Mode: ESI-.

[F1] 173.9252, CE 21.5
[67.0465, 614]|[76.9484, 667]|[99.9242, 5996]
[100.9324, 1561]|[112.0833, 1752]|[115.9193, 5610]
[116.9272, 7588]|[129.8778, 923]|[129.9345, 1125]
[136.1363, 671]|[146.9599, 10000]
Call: Reads as inorganic or metal-containing ion. Elutes at 15.9 min.

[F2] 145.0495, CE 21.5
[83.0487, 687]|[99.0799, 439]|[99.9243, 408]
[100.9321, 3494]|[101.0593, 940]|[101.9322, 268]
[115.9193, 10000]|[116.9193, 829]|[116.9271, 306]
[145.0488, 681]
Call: Reads as inorganic or metal-containing ion. The spectrum may be mixed. Elutes at 15.9 min.

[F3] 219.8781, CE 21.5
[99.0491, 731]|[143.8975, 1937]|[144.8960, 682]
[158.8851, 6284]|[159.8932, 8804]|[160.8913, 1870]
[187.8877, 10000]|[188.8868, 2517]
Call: Reads as inorganic or metal-containing ion. Elutes at 15.9 min.

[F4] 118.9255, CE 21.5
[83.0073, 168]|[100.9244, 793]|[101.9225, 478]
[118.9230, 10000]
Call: Reads as inorganic or metal-containing ion. This scan alone may not settle the call. The spectrum may be mixed. Elutes at 15.9 min.

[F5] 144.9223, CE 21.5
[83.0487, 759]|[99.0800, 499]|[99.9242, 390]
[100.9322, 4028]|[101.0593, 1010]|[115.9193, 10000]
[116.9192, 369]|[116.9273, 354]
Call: Reads as inorganic or metal-containing ion. Elutes at 15.9 min.

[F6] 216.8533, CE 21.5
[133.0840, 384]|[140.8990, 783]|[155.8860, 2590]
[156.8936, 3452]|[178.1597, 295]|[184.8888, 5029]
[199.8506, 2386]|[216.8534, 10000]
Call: Reads as inorganic or metal-containing ion. The spectrum may be mixed. Elutes at 15.9 min.

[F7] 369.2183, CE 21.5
[60.0690, 1029]|[82.9980, 1201]|[233.1655, 5757] [C14H21N2O-]
[295.1816, 10000] [C19H23N2O-]
Call: Ion formula probably C22H29N2O3-. Elutes at 16.0 min.

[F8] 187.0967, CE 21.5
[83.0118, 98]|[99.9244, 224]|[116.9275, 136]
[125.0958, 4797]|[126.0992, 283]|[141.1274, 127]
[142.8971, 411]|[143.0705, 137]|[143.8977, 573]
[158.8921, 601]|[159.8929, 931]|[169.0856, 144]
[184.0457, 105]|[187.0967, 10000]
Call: Reads as inorganic or metal-containing ion. This scan alone may not settle the call. Elutes at 15.9 min.

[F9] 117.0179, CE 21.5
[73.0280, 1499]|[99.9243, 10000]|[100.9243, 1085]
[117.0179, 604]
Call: Reads as inorganic or metal-containing ion. The spectrum may be mixed. Elutes at 15.9 min.

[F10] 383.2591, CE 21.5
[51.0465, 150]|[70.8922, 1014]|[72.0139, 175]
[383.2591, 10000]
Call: Ion formula probably C25H35O3-. Elutes at 15.9 min.

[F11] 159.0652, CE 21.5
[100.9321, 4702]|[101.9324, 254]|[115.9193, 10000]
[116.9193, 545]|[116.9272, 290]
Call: Reads as inorganic or metal-containing ion. The spectrum may be mixed. Elutes at 15.9 min.

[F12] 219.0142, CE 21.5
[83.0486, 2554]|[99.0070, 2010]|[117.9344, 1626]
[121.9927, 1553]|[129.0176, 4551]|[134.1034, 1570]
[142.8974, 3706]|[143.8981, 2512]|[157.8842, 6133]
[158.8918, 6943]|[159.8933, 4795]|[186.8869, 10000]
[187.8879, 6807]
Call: Reads as inorganic or metal-containing ion. Elutes at 15.9 min.

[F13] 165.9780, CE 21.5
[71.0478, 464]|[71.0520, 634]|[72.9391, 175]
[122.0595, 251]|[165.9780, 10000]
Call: Reads as inorganic or metal-containing ion. This scan alone may not settle the call. Elutes at 15.9 min.

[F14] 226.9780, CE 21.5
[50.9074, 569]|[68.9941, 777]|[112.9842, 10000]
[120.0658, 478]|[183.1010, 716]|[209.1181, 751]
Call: Reads as inorganic or metal-containing ion. This scan alone may not settle the call. Elutes at 15.9 min.

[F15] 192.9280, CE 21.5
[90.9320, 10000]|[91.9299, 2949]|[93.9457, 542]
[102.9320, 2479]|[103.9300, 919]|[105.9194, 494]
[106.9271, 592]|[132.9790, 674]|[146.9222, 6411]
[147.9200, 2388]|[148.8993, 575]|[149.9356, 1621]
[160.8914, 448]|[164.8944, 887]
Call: Reads as inorganic or metal-containing ion. Elutes at 16.0 min.

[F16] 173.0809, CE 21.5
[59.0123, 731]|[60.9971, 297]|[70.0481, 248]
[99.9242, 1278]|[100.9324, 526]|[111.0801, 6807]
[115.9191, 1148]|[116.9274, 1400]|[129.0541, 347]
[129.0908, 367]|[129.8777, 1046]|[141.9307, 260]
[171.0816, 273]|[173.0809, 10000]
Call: Reads as inorganic or metal-containing ion. This scan alone may not settle the call. Elutes at 16.0 min.

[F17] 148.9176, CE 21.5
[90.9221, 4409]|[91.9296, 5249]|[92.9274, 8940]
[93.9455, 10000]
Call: Reads as inorganic or metal-containing ion. Elutes at 16.0 min.

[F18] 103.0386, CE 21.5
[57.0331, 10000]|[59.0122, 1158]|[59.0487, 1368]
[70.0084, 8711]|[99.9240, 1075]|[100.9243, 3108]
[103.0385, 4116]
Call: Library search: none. No confident formula. Losses from the precursor: CO2 to 59.0487, CH2O2 to 57.0331. Elutes at 15.9 min.

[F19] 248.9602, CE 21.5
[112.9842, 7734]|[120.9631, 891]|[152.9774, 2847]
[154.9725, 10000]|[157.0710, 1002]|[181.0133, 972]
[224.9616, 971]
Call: Reads as inorganic or metal-containing ion. Elutes at 15.9 min.

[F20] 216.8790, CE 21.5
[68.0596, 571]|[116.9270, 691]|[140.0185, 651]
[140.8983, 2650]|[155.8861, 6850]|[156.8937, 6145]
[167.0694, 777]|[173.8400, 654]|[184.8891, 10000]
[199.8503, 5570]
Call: Reads as inorganic or metal-containing ion. Elutes at 15.9 min.

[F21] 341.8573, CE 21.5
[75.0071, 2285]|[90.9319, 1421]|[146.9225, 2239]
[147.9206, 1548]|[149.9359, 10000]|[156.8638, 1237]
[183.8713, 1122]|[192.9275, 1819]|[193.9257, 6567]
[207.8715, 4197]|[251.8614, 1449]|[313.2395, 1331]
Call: Reads as inorganic or metal-containing ion. Elutes at 15.9 min.

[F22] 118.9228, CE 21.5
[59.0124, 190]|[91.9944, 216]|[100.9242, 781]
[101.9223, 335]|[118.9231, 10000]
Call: Reads as inorganic or metal-containing ion. The spectrum may be mixed. Elutes at 15.9 min.

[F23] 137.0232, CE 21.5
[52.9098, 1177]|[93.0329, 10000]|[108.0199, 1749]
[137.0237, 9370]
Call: Reads as inorganic or metal-containing ion. This scan alone may not settle the call. Elutes at 15.9 min.

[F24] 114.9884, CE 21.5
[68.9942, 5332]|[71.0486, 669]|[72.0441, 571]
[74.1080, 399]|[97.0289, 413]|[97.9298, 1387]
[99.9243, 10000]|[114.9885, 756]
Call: Reads as inorganic or metal-containing ion. This scan alone may not settle the call. The spectrum may be mixed. Elutes at 15.9 min.

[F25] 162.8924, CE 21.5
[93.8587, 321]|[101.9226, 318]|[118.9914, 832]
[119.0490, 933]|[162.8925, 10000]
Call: Reads as inorganic or metal-containing ion. This scan alone may not settle the call. The spectrum may be mixed. Elutes at 15.9 min.

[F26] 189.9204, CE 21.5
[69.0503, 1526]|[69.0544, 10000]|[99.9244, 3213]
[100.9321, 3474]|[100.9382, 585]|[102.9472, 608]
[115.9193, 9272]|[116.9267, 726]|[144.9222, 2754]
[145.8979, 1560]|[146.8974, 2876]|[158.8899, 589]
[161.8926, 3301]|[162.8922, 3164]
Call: Reads as inorganic or metal-containing ion. Elutes at 15.9 min.

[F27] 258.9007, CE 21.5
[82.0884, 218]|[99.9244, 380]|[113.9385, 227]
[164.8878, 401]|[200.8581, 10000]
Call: Reads as inorganic or metal-containing ion. This scan alone may not settle the call. Elutes at 15.9 min.

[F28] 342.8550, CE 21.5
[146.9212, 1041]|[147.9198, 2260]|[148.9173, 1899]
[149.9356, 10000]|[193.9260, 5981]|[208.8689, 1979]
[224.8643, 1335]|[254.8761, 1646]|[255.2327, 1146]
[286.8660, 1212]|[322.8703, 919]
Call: Reads as inorganic or metal-containing ion. Elutes at 15.9 min.

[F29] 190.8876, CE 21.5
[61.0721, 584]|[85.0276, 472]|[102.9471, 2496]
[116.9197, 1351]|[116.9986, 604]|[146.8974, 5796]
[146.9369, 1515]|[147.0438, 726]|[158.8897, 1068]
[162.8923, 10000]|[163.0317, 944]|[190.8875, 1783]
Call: Reads as inorganic or metal-containing ion. The spectrum may be mixed. Elutes at 15.9 min.

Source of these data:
Organism or sample type: Solanum lycopersicum
Mass spectrometer: Thermo Q Exactive Plus Orbitrap
Sample: material: roots; treatment: hypoxia (48 h waterlogging); method: C30 reversed phase, negative mode; extract: isopropanol/chloroform/methanol lipid extraction; strain: Moneymaker; chromatography: Reversed phase; Thermo Accucore C30 (150 x 2.1mm,2.6um)
Study: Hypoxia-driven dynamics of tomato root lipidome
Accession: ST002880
